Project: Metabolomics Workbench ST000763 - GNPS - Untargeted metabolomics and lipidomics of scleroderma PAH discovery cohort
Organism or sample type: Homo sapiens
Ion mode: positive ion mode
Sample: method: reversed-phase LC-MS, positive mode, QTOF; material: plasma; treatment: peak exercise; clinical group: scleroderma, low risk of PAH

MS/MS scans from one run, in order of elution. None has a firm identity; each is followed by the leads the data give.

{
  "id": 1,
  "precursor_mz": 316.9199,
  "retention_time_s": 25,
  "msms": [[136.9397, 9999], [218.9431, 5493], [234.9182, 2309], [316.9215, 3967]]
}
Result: Likely salt cluster ion: C4H9O8PNaK2+. Estimated probability 0.97.

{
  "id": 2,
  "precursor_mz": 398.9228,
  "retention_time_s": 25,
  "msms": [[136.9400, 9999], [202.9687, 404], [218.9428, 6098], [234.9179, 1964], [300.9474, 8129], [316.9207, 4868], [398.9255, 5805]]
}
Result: Reads as inorganic or metal-containing ion. Estimated probability 0.80.

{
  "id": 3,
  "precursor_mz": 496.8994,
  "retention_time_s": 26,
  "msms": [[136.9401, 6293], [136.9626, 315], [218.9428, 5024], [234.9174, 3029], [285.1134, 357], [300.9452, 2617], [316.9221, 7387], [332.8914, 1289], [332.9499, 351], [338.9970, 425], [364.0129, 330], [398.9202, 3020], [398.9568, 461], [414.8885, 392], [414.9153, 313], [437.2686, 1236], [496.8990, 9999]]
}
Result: Reads as inorganic or metal-containing ion. Estimated probability 0.80.

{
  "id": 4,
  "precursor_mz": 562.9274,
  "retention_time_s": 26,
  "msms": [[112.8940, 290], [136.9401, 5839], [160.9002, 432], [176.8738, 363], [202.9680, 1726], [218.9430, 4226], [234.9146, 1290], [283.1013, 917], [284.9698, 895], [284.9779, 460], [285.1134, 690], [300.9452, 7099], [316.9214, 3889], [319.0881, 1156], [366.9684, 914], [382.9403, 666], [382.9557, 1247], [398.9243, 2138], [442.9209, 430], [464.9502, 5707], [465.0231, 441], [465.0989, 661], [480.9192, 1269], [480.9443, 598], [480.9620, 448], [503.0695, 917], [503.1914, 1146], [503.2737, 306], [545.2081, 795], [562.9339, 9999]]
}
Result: Reads as inorganic or metal-containing ion. Estimated probability 0.80.

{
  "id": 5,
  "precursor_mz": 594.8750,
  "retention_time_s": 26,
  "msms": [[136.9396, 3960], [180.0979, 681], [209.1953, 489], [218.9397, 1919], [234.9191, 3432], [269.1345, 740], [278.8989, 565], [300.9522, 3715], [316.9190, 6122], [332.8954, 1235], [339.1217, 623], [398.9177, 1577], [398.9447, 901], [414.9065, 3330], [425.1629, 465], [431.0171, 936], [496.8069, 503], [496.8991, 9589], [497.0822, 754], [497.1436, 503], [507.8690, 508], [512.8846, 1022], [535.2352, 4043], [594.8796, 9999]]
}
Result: Reads as inorganic or metal-containing ion. Estimated probability 0.80.

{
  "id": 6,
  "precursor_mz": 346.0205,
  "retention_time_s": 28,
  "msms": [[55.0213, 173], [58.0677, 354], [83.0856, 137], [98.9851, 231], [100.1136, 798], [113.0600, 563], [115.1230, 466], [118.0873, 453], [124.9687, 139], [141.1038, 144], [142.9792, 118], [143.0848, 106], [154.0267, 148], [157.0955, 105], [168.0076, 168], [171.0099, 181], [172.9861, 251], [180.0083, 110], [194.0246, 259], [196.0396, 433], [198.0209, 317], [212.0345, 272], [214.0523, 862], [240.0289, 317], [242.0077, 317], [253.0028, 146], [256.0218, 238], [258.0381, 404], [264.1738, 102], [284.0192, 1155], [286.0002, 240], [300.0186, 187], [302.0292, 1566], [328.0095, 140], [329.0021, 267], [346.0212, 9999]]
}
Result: Reads as metal adduct ion. Estimated probability 0.65.

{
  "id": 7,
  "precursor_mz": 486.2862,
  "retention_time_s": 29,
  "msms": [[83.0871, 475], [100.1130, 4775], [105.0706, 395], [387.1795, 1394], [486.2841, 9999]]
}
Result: By mass alone: 105.0706 C8H9+, 100.1130 C6H14N+. Tentative formulas, best first: C28H40NO6+ 0.33. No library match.

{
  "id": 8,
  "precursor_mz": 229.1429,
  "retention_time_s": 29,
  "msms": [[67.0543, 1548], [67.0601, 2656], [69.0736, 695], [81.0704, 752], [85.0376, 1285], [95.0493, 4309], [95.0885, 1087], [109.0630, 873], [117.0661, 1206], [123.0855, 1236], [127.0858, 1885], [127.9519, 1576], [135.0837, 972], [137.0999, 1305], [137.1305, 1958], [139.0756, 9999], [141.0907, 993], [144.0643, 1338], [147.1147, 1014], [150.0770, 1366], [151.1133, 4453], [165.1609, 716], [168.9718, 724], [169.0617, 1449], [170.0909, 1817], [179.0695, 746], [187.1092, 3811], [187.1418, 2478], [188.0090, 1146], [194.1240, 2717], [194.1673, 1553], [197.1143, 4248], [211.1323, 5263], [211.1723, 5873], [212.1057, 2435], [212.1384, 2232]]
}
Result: Neutral losses: H2O to 211.1323. By mass alone: 81.0704 C6H9+, 67.0543 C5H7+. No confident formula. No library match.

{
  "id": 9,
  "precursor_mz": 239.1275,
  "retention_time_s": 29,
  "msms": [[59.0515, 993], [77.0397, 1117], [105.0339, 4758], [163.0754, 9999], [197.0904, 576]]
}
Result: Tentative formulas, best first: C13H19O4+ 0.37. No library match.

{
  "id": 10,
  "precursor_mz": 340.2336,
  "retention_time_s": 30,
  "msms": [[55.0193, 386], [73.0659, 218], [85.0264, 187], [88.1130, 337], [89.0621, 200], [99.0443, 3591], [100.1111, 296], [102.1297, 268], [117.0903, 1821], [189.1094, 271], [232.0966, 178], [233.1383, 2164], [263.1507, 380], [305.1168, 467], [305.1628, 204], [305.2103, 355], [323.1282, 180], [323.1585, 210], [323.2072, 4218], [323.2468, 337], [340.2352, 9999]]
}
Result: Ion C15H34NO7+, likely [M+NH4]+ of C15H30O7; structure open. Likely class: Carboxylic acids and derivatives. Estimated probability 0.87.
Structure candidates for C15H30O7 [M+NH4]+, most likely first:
0.20 CCOCCOCCOCCC(=O)OCCOCCOCC (in silico)
0.80 not listed
Fragment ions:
m/z 73.0659 C4H9O+
m/z 99.0443 C5H7O2+
m/z 117.0903 C6H13O2+
m/z 263.1507 C12H23O6+ (C3H11NO lost)
m/z 323.2072 C15H31O7+ (NH3 lost)
m/z 340.2352 precursor

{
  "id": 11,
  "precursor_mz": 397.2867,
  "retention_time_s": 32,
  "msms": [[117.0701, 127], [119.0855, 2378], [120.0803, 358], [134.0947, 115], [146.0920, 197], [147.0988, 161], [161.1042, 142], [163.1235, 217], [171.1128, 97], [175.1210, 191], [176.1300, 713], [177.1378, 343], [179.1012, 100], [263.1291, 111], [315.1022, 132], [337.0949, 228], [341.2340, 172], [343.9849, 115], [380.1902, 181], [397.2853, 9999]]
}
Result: By mass alone: 163.1235 C10H15N2+, 146.0920 C5H12N3O2+, 120.0803 C8H10N+, 119.0855 C9H11+, 117.0701 C9H9+. Often a marker: 120.0803 (phenylalanine immonium); isomers are possible. No confident formula. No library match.

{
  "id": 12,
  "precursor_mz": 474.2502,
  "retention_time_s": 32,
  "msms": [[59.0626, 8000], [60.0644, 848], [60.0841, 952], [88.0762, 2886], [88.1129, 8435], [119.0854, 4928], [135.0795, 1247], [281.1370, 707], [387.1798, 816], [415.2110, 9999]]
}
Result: Ion formula probably C27H32N5O3+. Estimated probability 0.75.
Fragment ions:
m/z 88.0762 C4H10NO+
m/z 88.1129 C5H14N+
m/z 119.0854 C9H11+
m/z 135.0795 C7H9N3+•
m/z 387.1798 C23H23N4O2+ (C4H9NO lost)
m/z 415.2110 C25H27N4O2+ (C2H5NO lost)

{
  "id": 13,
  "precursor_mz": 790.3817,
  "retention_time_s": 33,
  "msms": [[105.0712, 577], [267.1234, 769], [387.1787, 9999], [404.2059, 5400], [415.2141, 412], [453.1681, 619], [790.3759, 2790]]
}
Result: Ion formula probably C44H56NO12+. Another ion of the same compound would help confirm this. Estimated probability 0.59.
Fragment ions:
m/z 267.1234 C14H19O5+
m/z 387.1787 C22H27O6+
m/z 404.2059 C22H30NO6+
m/z 453.1681 C29H25O5+
m/z 790.3759 precursor

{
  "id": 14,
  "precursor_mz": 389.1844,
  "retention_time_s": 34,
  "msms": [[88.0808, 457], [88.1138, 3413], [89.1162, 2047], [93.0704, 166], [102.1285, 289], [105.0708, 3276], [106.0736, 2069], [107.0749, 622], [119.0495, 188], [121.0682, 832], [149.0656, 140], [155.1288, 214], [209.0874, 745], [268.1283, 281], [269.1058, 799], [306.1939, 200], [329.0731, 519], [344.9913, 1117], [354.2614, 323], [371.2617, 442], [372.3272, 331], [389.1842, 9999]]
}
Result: By mass alone: 155.1288 C7H15N4+, 105.0708 C8H9+, 102.1285 C6H16N+. No confident formula. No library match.

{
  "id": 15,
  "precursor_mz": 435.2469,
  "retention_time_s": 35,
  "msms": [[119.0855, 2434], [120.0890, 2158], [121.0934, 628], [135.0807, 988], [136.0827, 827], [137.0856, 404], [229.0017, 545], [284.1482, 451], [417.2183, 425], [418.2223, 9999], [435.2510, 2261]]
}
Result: Neutral losses: NH3 to 418.2223. By mass alone: 135.0807 C9H11O+, 119.0855 C9H11+. No confident formula. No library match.

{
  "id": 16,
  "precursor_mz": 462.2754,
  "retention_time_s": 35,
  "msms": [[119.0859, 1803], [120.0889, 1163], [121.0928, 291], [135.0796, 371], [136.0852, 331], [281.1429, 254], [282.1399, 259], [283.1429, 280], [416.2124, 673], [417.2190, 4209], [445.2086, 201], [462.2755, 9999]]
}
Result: Ion formula probably C28H36N3O3+. This scan alone may not settle the call. Estimated probability 0.59.
Fragment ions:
m/z 119.0859 C9H11+
m/z 283.1429 C17H19N2O2+
m/z 417.2190 C26H29N2O3+ (C2H7N lost)
m/z 462.2755 precursor
